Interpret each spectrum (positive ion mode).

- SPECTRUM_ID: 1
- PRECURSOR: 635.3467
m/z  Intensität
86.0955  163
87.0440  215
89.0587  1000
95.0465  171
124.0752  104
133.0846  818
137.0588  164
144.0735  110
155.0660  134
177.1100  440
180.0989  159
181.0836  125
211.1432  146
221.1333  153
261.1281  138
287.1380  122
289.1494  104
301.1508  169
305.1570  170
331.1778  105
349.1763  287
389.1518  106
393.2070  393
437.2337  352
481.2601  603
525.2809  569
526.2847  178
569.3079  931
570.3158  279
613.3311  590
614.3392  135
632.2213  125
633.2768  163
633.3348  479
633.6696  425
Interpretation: Fragments with one fitting formula: 89.0587 C4H9O2+, 87.0440 C4H7O2+, 86.0955 C5H12N+. Often a marker: 89.0587 (polyethylene glycol unit), 86.0955 (leucine or isoleucine immonium); isomers are possible. Formula: undetermined. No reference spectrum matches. Retention time: 4.3 min.

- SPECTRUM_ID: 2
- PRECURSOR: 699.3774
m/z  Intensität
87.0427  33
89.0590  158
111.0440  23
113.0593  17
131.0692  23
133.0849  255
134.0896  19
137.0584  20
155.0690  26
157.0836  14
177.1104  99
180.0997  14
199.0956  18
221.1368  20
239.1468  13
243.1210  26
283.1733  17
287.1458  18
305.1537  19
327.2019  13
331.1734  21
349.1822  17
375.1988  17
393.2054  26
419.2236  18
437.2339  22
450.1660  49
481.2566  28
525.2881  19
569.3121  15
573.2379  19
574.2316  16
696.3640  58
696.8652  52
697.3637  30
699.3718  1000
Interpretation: Fragments with one fitting formula: 89.0590 C4H9O2+, 87.0427 C4H7O2+. Often a marker: 89.0590 (polyethylene glycol unit); isomers are possible. Formula: undetermined. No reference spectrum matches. Retention time: 4.0 min.

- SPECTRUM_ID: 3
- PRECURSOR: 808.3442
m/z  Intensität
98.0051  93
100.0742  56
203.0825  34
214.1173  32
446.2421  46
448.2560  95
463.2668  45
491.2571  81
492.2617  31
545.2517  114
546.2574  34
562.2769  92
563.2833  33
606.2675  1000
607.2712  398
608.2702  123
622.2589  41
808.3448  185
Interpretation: Tentative composition C40H54N7O7S2+. This scan alone may not settle the call. Estimated probability 0.66. Retention time: 4.5 min.
Structure candidates for C40H53N7O7S2 [M+H]+, most likely first: CN(Cc1csc(C(C)(C)OO)n1)C(=O)NC(CCN1CCOCC1)C(=O)NC(CCC(Cc1ccccc1)NC(=O)OCc1cncs1)Cc1ccccc1 (in silico): 0.05 | CN(Cc1csc(C(C)(O)CO)n1)C(=O)NC(CCN1CCOCC1)C(=O)NC(CCC(Cc1ccccc1)NC(=O)OCc1cncs1)Cc1ccccc1 (in silico): 0.05 | other: 0.90
Peak assignments: 98.0051 = C4H4NS+ | 808.3448 = precursor

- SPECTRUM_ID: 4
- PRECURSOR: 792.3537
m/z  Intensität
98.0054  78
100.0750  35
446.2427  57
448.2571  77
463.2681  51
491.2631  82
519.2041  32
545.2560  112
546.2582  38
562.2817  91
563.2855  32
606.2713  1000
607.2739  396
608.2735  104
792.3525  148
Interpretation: Tentatively CN(Cc1csc(C(C)(C)O)n1)C(=O)NC(CCN1CCOCC1)C(=O)NC(CCC(Cc1ccccc1)NC(=O)OCc1cncs1)Cc1ccccc1 (C40H53N7O6S2, [M+H]+). Estimated probability 0.60. Retention time: 4.7 min.
Structure candidates for C40H53N7O6S2 [M+H]+, most likely first: CN(Cc1csc(C(C)(C)O)n1)C(=O)NC(CCN1CCOCC1)C(=O)NC(CCC(Cc1ccccc1)NC(=O)OCc1cncs1)Cc1ccccc1: 0.60 | CC(CO)c1nc(CN(C)C(=O)NC(CCN2CCOCC2)C(=O)NC(CCC(Cc2ccccc2)NC(=O)OCc2cncs2)Cc2ccccc2)cs1 (in silico): 0.04 | other: 0.36
Peak assignments: 98.0054 = C4H4NS+ | 792.3525 = precursor

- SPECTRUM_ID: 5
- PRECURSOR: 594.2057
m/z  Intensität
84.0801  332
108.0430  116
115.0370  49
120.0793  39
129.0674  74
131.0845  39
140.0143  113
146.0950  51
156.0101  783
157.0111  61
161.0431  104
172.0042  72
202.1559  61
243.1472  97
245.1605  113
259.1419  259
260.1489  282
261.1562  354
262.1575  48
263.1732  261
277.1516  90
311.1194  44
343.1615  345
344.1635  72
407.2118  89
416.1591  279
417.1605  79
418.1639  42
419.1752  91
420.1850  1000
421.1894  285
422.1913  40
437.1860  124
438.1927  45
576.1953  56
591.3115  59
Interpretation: Fragments with one fitting formula: 84.0801 C5H10N+. Often a marker: 84.0801 (lysine or pipecolate immonium); isomers are possible. Tentative formulas, best first: C34H32N3O5S+ 0.14. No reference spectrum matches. Retention time: 4.4 min.

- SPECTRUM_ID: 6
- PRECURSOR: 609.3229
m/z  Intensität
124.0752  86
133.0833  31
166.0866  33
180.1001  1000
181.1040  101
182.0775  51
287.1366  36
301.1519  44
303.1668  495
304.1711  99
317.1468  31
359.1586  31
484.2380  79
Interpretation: Ion C33H45N4O7+, likely [M+H]+ of C33H44N4O7; structure open. Estimated probability 0.86. Retention time: 4.4 min.
Structure candidates for C33H44N4O7 [M+H]+, most likely first: CCC1=C(C)C(Cc2[nH]c(Cc3[nH]c(CC4NC(=O)C(C)=C4CCO)c(C)c3CCC(=O)O)c(CCC(=O)O)c2C)NC1=O: 0.30 | CC=C1C(=O)NC(Cc2[nH]c(Cc3[nH]c(=CC4NC(=O)C(C)C4CC)c(=CO)c3CCC(=O)O)c(CCC(=O)O)c2C)C1C: 0.04 | CCC1C(=O)NC(Cc2[nH]c(Cc3[nH]c(C=C4NC(=O)C(C)C4CC)c(C)c3CCC(=O)O)c(CCC(=O)O)c2C)C1=CO: 0.04 | other: 0.62
Peak assignments: 124.0752 = C7H10NO+ | 182.0775 = C4H12N3O5+ | 301.1519 = C12H21N4O5+ | 303.1668 = C12H23N4O5+

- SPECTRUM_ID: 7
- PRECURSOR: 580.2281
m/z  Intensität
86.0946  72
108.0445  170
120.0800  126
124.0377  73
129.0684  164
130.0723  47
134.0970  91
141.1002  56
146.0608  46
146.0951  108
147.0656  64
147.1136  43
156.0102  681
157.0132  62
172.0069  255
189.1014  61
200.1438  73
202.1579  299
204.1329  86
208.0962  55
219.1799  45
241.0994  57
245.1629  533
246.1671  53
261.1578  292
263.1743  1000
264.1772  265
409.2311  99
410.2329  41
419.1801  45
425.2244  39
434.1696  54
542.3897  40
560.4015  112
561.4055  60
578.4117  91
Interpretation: Tentative composition C27H38N3O9S+. Estimated probability 0.58. Retention time: 4.7 min.
Peak assignments: 108.0445 = C6H6NO+ | 120.0800 = C8H10N+ | 134.0970 = C9H12N+ | 146.0608 = C9H8NO+ | 146.0951 = C10H12N+ | 147.0656 = C6H11O4+ | 147.1136 = C6H15N2O2+ | 156.0102 = C6H6NO2S+ | 172.0069 = C6H6NO3S+ | 189.1014 = C11H13N2O+ | 200.1438 = C14H18N+ | 202.1579 = C14H20N+ | 204.1329 = C8H18N3O3+ | 208.0962 = C11H14NO3+ | 263.1743 = C15H23N2O2+ | 434.1696 = C24H24N3O5+

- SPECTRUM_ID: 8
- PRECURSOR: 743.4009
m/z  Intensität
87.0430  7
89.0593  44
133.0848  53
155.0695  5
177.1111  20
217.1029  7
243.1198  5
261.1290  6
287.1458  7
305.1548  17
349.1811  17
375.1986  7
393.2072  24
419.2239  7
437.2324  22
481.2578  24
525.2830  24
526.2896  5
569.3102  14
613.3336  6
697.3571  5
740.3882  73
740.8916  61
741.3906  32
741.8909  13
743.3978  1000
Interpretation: Fragments with one fitting formula: 89.0593 C4H9O2+, 87.0430 C4H7O2+. Often a marker: 89.0593 (polyethylene glycol unit); isomers are possible. Formula: undetermined. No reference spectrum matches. Retention time: 4.0 min.

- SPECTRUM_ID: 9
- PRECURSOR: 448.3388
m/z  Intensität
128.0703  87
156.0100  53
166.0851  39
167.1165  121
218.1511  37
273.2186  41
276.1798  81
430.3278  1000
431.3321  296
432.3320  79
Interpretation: Ion formula C27H46NO4+; adduct and structure open. Likely class: Steroids and steroid derivatives. This scan alone may not settle the call. Estimated probability 0.95. Retention time: 4.1 min.
Peak assignments: 128.0703 = C6H10NO2+ | 430.3278 = C27H44NO3+ (H2O lost)

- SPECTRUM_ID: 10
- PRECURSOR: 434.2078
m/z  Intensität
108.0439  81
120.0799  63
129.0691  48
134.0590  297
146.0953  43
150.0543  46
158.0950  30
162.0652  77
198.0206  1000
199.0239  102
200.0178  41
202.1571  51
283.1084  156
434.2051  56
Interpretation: Likely CC(=O)Nc1ccc(S(=O)(=O)N(CC(C)C)CC(O)C(N)Cc2ccccc2)cc1 (C22H31N3O4S, [M+H]+). Estimated probability 0.77. Retention time: 4.0 min.
Structure candidates for C22H31N3O4S [M+H]+, most likely first: CC(=O)Nc1ccc(S(=O)(=O)N(CC(C)C)CC(O)C(N)Cc2ccccc2)cc1: 0.77 | other: 0.23
Peak assignments: 108.0439 = C6H6NO+ | 120.0799 = C8H10N+ | 129.0691 = C10H9+ | 134.0590 = C8H8NO+ | 146.0953 = C10H12N+ | 150.0543 = C8H8NO2+ | 162.0652 = C8H8N3O+ | 198.0206 = C8H8NO3S+ | 200.0178 = C11H6NOS+ | 283.1084 = C16H15N2O3+

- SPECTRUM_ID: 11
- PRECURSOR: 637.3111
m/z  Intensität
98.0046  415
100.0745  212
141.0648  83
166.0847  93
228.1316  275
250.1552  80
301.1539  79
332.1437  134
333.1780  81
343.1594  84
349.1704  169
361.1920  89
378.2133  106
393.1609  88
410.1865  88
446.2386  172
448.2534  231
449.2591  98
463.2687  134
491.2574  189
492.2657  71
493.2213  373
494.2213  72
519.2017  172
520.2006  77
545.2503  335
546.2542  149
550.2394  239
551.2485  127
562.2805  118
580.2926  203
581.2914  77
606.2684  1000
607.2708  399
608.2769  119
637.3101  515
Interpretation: Neutral losses: CH5N to 606.2684, C2H5NO2 to 562.2805. Formula: undetermined. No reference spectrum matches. Retention time: 4.4 min.

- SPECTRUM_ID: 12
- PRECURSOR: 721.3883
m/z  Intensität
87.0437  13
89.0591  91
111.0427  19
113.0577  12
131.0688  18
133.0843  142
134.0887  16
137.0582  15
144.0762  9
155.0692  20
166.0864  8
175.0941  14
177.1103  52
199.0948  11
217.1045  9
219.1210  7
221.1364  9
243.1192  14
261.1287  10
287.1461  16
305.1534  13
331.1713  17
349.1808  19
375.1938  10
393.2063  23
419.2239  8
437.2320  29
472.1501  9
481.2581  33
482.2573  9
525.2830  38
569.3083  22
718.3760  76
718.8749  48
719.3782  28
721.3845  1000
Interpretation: Fragments with one fitting formula: 89.0591 C4H9O2+, 87.0437 C4H7O2+. Often a marker: 89.0591 (polyethylene glycol unit); isomers are possible. Formula: undetermined. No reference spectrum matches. Retention time: 4.0 min.

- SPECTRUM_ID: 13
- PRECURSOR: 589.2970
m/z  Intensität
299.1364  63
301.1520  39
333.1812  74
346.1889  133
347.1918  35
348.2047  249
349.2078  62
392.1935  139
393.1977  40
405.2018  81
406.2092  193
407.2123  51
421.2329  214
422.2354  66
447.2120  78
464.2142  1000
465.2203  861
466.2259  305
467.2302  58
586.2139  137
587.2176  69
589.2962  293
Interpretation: Ion C33H41N4O6+, likely [M+H]+ of C33H40N4O6; structure open. Estimated probability 0.87. Retention time: 4.6 min.
Structure candidates for C33H40N4O6 [M+H]+, most likely first: CC=C1C(=CC2=NC(=Cc3[nH]c(CC4NC(=O)C(CC)=C4C)c(C)c3CCC(=O)O)C(CCC(=O)O)=C2C)NC(=O)C1C (in silico): 0.13 | other: 0.87
Peak assignments: 333.1812 = C18H25N2O4+ | 405.2018 = C21H29N2O6+ | 421.2329 = C22H33N2O6+ | 464.2142 = C26H30N3O5+ | 465.2203 = C30H29N2O3+ | 589.2962 = precursor

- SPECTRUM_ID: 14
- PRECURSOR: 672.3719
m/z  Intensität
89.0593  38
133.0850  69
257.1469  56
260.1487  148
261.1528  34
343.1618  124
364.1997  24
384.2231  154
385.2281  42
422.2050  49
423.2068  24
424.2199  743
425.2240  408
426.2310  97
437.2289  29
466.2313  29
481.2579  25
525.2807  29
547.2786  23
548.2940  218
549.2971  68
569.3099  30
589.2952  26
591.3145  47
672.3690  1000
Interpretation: Fragments with one fitting formula: 89.0593 C4H9O2+. Tentative formulas, best first: C30H59NO13P+ 0.13. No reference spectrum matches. Retention time: 4.4 min.

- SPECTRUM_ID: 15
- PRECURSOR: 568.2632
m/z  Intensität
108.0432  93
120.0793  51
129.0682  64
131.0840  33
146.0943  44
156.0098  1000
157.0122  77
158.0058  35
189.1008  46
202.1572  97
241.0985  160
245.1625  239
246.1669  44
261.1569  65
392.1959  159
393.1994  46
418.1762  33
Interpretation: Ion C27H42N3O8S+, likely [M+H]+ of C27H41N3O8S; structure open. Likely class: Benzene and substituted derivatives. Estimated probability 0.70. Retention time: 4.4 min.
Peak assignments: 108.0432 = C6H6NO+ | 189.1008 = C11H13N2O+

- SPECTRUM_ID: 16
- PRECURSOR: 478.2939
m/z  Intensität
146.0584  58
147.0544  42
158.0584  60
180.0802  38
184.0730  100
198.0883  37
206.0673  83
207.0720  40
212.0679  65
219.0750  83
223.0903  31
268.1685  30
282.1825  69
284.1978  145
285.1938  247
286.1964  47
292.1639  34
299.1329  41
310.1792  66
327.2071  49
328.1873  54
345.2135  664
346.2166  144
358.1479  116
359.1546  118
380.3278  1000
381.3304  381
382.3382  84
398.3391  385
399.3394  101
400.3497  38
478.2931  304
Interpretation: Tentative composition C27H44NO4S+. This scan alone may not settle the call. Retention time: 4.4 min.

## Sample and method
Organism: Homo sapiens
MS platform: maXis
Preparation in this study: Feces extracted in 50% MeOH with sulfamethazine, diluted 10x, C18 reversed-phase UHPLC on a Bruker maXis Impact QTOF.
Run details: material: feces; method: C18 RP-UHPLC, Bruker maXis Impact; extract: 50% methanol; clinical group: HIV infection with opioid and methamphetamine addiction; treatment: no buffer
Dataset: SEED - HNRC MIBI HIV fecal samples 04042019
